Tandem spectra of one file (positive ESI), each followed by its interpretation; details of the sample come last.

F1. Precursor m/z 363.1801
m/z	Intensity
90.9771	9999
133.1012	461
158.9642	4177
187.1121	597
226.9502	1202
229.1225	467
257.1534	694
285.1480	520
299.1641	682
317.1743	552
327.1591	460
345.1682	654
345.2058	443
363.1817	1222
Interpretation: Composition C20H27O6+; not identified further. Some main peaks are unassigned, so the spectrum may be mixed. Observed at 0.5 min.

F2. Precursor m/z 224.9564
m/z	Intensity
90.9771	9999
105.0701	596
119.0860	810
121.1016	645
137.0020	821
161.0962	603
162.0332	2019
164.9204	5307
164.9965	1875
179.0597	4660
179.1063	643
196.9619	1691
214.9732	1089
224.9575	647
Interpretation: Mass differences fit CO to 196.9619. No confident formula. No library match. Observed at 0.6 min.

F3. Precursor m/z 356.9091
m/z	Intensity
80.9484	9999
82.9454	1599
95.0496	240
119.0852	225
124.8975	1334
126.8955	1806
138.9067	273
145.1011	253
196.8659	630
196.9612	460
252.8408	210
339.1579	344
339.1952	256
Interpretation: Reads as inorganic or metal-containing ion. Observed at 0.6 min.

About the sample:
Source given for the study: environmental samples
Mass spectrometer: Q Exactive
Preparation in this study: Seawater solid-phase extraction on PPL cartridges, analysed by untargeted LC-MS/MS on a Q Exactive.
Material: coastal sea water DOM
Extract: PPL solid-phase extraction
Project: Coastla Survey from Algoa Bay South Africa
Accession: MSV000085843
